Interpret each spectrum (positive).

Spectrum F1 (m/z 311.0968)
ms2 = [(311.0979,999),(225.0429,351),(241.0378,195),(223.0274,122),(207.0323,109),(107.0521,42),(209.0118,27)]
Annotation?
Likely siloxane background ion. (p = 0.95). Retention 16.5 min.

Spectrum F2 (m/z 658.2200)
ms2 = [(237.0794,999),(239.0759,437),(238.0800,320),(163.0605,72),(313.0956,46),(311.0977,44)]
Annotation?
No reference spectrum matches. Ranked ion formulas (unconfirmed): C24H41N3O16P+ 0.09. Retention 16.5 min.

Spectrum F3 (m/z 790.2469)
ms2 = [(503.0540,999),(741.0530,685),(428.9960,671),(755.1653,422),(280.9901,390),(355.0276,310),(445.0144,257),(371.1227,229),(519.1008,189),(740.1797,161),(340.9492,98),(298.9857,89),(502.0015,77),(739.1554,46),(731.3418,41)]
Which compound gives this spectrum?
Likely siloxane background ion. A better scan would help confirm this. (p = 0.93). Retention 17.1 min.

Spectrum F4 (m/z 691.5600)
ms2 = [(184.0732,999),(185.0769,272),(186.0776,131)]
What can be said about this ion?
Likely inorganic or metal-containing ion. A better scan would help confirm this. (p = 0.75). Retention 17.2 min.

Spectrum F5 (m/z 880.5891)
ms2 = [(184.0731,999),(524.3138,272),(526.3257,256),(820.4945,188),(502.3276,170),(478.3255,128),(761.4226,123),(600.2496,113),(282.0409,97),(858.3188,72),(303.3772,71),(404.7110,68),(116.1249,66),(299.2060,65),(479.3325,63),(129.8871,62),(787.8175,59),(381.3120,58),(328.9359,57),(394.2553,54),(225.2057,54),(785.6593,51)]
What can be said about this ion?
Ion formula probably C45H87NO13P+. A better scan would help confirm this. (p = 0.69). Retention 17.3 min.

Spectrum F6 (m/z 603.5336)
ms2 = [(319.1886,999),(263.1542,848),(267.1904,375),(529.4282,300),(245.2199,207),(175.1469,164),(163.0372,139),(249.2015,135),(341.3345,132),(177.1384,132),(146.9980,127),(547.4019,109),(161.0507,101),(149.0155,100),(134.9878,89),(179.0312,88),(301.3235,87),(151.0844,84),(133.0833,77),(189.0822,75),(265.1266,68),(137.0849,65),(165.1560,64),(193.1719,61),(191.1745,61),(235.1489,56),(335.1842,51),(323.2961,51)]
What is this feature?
Ion formula probably C39H71O4+. Some main peaks are unassigned, so the spectrum may be mixed. Retention 17.3 min.

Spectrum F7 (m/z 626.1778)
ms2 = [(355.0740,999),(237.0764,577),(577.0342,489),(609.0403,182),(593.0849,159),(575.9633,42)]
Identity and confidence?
Likely siloxane background ion. A better scan would help confirm this. (p = 0.93). Retention 17.5 min.

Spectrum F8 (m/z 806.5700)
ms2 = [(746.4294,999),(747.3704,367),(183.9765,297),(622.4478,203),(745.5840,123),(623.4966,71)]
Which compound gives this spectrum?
Ion formula probably C46H81NO8P+. A better scan would help confirm this. Some main peaks are unassigned, so the spectrum may be mixed. Retention 17.6 min.

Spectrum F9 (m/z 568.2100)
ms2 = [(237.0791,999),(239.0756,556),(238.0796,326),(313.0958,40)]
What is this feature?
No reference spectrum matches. Ranked ion formulas (unconfirmed): C29H34N3O7S+ 0.15. Retention 17.6 min.

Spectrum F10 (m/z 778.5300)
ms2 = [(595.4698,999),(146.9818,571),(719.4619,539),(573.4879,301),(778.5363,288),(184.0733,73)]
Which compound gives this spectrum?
Ion formula probably C42H78NNaO8P+. Class: Glycerophospholipids. (p = 0.51). Retention 17.6 min.

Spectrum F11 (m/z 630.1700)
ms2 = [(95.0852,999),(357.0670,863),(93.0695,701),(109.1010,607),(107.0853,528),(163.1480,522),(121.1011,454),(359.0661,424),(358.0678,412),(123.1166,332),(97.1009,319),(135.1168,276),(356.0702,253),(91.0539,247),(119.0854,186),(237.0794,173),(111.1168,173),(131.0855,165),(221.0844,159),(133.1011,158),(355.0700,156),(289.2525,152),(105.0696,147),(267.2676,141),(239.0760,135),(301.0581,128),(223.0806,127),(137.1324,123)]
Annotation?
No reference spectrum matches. No formula scored well. Small ions: 163.1480 C12H19+, 123.1166 C9H15+, 121.1011 C9H13+, 109.1010 C8H13+, 107.0853 C8H11+, 97.1009 C7H13+, 95.0852 C7H11+, 93.0695 C7H9+. Retention 17.7 min.

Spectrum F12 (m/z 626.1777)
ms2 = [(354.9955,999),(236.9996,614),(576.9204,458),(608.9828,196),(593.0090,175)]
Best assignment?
Likely siloxane background ion. A better scan would help confirm this. (p = 0.93). Retention 17.9 min.

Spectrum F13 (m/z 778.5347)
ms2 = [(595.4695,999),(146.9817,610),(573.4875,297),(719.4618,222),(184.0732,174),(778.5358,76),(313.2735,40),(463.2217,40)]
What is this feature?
Ion formula probably C42H78NNaO8P+. Class: Glycerophospholipids. (p = 0.51). Retention 17.9 min.

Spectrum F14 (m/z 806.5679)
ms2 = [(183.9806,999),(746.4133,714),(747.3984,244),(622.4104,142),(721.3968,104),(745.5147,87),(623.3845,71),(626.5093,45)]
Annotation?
Ion formula probably C46H81NO8P+. Some main peaks are unassigned, so the spectrum may be mixed. Retention 18.0 min.

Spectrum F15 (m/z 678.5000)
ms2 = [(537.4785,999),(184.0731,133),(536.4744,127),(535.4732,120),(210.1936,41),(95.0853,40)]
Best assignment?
Likely inorganic or metal-containing ion. A better scan would help confirm this. (p = 0.78). Retention 18.0 min.

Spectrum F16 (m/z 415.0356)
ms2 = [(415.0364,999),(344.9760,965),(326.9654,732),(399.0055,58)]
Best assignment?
Likely inorganic or metal-containing ion. (p = 0.80). Retention 18.4 min.

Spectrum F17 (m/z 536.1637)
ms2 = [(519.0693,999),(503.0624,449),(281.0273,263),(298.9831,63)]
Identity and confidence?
Likely siloxane background ion. A better scan would help confirm this. (p = 0.93). Retention 18.5 min.

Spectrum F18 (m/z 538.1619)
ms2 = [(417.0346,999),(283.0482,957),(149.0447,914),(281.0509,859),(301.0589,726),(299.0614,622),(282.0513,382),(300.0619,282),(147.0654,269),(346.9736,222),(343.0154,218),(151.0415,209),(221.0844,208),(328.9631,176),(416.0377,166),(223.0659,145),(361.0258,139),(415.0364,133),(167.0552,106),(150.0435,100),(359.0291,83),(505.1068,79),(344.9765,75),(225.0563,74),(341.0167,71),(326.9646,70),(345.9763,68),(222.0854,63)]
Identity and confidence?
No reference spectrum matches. No formula scored well. Small ions: 149.0447 C5H9O5+, 147.0654 C6H11O4+. Retention 18.5 min.

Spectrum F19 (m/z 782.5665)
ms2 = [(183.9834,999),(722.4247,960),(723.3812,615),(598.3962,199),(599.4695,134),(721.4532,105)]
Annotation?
Ion formula probably C44H81NO8P+. Some main peaks are unassigned, so the spectrum may be mixed. Retention 18.9 min.

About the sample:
Mass spectrometer: LTQ Velos ETD
Sample: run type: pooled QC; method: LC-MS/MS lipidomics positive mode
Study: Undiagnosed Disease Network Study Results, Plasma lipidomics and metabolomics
